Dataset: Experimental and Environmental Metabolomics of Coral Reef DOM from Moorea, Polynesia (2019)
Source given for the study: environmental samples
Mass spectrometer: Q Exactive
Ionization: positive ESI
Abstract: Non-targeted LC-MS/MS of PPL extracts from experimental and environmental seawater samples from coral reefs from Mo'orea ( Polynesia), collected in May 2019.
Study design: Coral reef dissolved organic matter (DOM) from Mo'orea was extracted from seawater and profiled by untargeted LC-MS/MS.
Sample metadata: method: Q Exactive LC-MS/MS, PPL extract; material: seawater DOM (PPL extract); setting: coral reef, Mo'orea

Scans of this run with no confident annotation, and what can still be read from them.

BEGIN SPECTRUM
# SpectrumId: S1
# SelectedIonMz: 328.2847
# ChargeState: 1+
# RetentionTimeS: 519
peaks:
    128.1433  100 = C8H18N+
    237.1485  92
    223.1329  64
    135.0804  31 = C9H11O+
    149.0961  24 = C10H13O+
    209.1172  19
    121.0648  14 = C8H9O+
    200.1644  11 = C11H22NO2+
    107.0491  11 = C7H7O+
    175.1118  10 = C12H15O+
    133.0648  8 = C9H9O+
    89.0597  5
    293.2109  5
    168.1383  4 = C10H18NO+
    161.0961  4 = C11H13O+
END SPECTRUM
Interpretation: Tentative composition C19H38NO3+.

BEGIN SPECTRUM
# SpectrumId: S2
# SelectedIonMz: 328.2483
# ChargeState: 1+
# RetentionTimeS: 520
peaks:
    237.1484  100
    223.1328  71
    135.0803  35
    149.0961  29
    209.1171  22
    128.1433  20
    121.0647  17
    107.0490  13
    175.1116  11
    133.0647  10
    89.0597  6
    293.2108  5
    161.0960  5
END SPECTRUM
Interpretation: Tentative composition C18H34NO4+. A better scan would help confirm this. Some main peaks are unassigned, so the spectrum may be mixed.

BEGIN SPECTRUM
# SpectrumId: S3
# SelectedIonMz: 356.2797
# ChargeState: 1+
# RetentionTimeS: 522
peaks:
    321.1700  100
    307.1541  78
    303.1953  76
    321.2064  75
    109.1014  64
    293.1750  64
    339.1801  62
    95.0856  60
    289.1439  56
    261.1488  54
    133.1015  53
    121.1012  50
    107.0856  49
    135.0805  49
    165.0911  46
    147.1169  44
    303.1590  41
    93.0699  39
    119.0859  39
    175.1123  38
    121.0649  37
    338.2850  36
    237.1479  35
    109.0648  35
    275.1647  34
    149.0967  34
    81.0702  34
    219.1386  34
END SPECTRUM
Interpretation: Likely formula C20H34O4 ([M+NH4]+, ion C20H38NO4+).

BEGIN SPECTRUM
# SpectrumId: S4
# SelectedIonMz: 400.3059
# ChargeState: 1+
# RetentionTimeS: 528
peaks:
    400.3082  100 = precursor
    281.1751  81
    267.1592  51
    123.0805  33 = C8H11O+
    133.0860  31
    89.0597  25
    107.0857  24 = C8H11+
    351.1799  24
    365.1974  24
    95.0856  24 = C7H11+
    121.1014  24 = C9H13+
    149.0965  24 = C10H13O+
    93.0700  24 = C7H9+
    333.1693  23
    119.0859  23 = C9H11+
    109.1012  22 = C8H13+
    165.0914  21 = C10H13O2+
    347.1841  21
    121.0648  21 = C8H9O+
    135.0806  21 = C9H11O+
    337.2371  21 = C20H33O4+
    291.1587  20
    109.0650  19 = C7H9O+
    305.1736  19
    287.1632  18
    97.0650  18 = C6H9O+
    137.0964  18 = C9H13O+
    309.1681  18
END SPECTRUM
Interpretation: Likely formula C22H38O5 ([M+NH4]+, ion C22H42NO5+).

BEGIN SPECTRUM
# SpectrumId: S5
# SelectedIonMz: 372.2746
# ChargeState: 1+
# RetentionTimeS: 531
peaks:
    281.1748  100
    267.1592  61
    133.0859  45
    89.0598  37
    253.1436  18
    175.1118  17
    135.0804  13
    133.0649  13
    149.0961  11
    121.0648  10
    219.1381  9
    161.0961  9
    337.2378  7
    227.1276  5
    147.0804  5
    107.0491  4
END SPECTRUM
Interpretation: Likely formula C20H34O5 ([M+NH4]+, ion C20H38NO5+). Some main peaks are unassigned, so the spectrum may be mixed.

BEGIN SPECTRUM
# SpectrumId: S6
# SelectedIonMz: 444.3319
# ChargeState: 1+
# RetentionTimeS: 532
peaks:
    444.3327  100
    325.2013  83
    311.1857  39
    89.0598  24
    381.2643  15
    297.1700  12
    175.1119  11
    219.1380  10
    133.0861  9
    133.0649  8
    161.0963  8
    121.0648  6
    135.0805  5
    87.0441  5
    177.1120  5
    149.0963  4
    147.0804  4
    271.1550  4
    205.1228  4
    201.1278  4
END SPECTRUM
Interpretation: Composition C24H46NO6+; not identified further. A better scan would help confirm this.

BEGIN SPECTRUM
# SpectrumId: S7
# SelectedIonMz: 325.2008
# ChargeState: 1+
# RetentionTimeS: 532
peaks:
    133.0649  100 = C9H9O+
    89.0598  96
    175.1119  83 = C12H15O+
    149.0963  36 = C10H13O+
    219.1382  34 = C14H19O2+
    135.0805  24 = C9H11O+
    107.0492  24 = C7H7O+
    133.0859  24
    147.0806  23 = C10H11O+
    121.0649  21 = C8H9O+
    325.1999  15 = precursor
    119.0856  13 = C9H11+
    105.0700  13 = C8H9+
    251.1279  12 = C14H19O4+
    147.1170  11 = C11H15+
    237.1123  10 = C13H17O4+
    103.0391  10 = C4H7O3+
    91.0542  8 = C7H7+
    201.1274  8
    159.0805  8 = C11H11O+
    87.0442  6 = C4H7O2+
    119.0492  6 = C8H7O+
    237.1482  6 = C14H21O3+
    173.0963  5 = C12H13O+
    161.0963  4 = C11H13O+
    123.0806  4 = C8H11O+
END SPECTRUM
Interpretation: Tentative composition C18H29O5+.

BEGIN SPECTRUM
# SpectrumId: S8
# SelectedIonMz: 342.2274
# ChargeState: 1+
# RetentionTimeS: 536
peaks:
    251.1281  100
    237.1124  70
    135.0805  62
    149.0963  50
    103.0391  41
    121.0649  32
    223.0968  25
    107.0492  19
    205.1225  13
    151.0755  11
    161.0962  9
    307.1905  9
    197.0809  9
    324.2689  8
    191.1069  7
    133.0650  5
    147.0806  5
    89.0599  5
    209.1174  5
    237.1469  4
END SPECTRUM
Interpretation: Fragments with one fitting formula: 151.0755 C9H11O2+, 149.0963 C10H13O+, 135.0805 C9H11O+, 121.0649 C8H9O+, 107.0492 C7H7O+, 103.0391 C4H7O3+, 89.0599 C4H9O2+. Formula candidates: C18H32NO5+ 0.21.

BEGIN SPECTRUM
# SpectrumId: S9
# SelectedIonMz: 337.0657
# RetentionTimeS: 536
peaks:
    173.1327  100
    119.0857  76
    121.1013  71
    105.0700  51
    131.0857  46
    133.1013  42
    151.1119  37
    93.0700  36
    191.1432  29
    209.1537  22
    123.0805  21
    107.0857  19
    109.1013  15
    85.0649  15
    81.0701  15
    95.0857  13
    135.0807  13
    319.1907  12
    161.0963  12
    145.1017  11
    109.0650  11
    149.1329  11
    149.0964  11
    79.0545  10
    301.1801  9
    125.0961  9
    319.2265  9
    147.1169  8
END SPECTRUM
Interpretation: Fragments with one fitting formula: 135.0807 C9H11O+, 133.1013 C10H13+, 131.0857 C10H11+, 125.0961 C8H13O+, 123.0805 C8H11O+, 121.1013 C9H13+, 119.0857 C9H11+, 109.1013 C8H13+, 109.0650 C7H9O+, 107.0857 C8H11+, 105.0700 C8H9+, 95.0857 C7H11+, 93.0700 C7H9+, 85.0649 C5H9O+, 81.0701 C6H9+, 79.0545 C6H7+.

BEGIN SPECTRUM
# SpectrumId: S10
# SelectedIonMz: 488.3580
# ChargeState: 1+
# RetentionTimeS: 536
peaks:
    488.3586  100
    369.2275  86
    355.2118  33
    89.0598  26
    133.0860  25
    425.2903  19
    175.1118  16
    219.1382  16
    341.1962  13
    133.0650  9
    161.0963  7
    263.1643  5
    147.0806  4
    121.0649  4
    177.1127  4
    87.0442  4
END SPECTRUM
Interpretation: Fragments with one fitting formula: 133.0860 C6H13O3+, 89.0598 C4H9O2+. Possible markers: 133.0860 (polyethylene glycol unit), 89.0598 (polyethylene glycol unit). Formula candidates: C26H50NO7+ 0.15.

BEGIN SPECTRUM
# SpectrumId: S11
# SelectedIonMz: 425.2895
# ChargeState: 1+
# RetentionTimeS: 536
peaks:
    89.0598  100
    133.0860  58
    175.1119  57 = C12H15O+
    133.0649  52 = C9H9O+
    161.0962  33 = C11H13O+
    219.1382  31 = C14H19O2+
    147.0805  24 = C10H11O+
    369.2275  16 = C20H33O6+
    87.0442  12 = C4H7O2+
    121.0648  12 = C8H9O+
    231.1745  10 = C16H23O+
    275.2008  10 = C18H27O2+
    149.0962  10 = C10H13O+
    355.2119  7 = C19H31O6+
    105.0699  7 = C8H9+
    119.0856  7 = C9H11+
    135.0805  7 = C9H11O+
    205.1224  6 = C13H17O2+
    263.1645  6 = C16H23O3+
    177.1122  6
    201.1273  5 = C14H17O+
    147.1168  5 = C11H15+
    91.0542  5 = C7H7+
    159.0807  5 = C11H11O+
    111.1169  4 = C8H15+
    193.1224  4 = C12H17O2+
    107.0492  4 = C7H7O+
    173.0964  4 = C12H13O+
END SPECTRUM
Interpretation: Likely formula C24H40O6 ([M+H]+, ion C24H41O6+).

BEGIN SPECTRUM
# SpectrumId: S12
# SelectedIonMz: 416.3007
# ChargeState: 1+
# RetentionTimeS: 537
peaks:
    325.2012  100
    89.0598  63
    311.1855  52
    175.1119  32 = C12H15O+
    133.0649  23 = C9H9O+
    219.1381  22 = C14H19O2+
    133.0859  21
    161.0962  18 = C11H13O+
    297.1699  14
    121.0648  12 = C8H9O+
    135.0805  11 = C9H11O+
    87.0442  11 = C4H7O2+
    381.2642  10 = C22H37O5+
    177.1125  10
    149.0962  10 = C10H13O+
    147.0805  9 = C10H11O+
    271.1541  6 = C14H23O5+
    201.1273  5 = C14H17O+
    205.1224  5 = C13H17O2+
    165.0911  4 = C10H13O2+
    237.1483  4
END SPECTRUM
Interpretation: Likely formula C22H38O6 ([M+NH4]+, ion C22H42NO6+).

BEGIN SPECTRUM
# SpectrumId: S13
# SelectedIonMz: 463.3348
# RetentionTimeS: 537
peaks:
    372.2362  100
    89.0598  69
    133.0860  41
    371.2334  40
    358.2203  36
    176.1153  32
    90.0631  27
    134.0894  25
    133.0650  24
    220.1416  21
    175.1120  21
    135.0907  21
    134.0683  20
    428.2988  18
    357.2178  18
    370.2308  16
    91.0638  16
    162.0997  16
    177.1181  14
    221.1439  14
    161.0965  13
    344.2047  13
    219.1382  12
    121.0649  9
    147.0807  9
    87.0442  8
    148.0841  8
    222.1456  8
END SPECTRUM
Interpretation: Neutral losses: H2O + NH3 to 428.2988. Fragments with one fitting formula: 133.0860 C6H13O3+, 121.0649 C8H9O+, 89.0598 C4H9O2+, 87.0442 C4H7O2+. Possible markers: 133.0860 (polyethylene glycol unit), 89.0598 (polyethylene glycol unit).

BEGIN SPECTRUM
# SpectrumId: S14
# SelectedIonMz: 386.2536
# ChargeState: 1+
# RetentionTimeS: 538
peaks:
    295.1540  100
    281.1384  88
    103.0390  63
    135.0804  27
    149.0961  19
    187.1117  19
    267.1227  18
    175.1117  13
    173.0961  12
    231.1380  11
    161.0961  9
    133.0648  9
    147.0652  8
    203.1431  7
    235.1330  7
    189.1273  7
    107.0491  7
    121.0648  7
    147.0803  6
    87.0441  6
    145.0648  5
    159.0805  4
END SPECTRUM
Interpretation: Tentative composition C20H36NO6+. Some main peaks are unassigned, so the spectrum may be mixed.

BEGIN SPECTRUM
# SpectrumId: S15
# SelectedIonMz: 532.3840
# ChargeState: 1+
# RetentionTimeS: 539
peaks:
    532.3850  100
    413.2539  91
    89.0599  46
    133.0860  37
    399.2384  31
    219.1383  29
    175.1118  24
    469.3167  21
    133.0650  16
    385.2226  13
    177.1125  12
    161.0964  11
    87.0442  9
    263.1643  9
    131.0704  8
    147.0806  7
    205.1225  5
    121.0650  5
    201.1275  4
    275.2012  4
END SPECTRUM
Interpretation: Fragments with one fitting formula: 133.0860 C6H13O3+, 131.0704 C6H11O3+, 121.0650 C8H9O+, 89.0599 C4H9O2+, 87.0442 C4H7O2+. Possible markers: 133.0860 (polyethylene glycol unit), 89.0599 (polyethylene glycol unit).
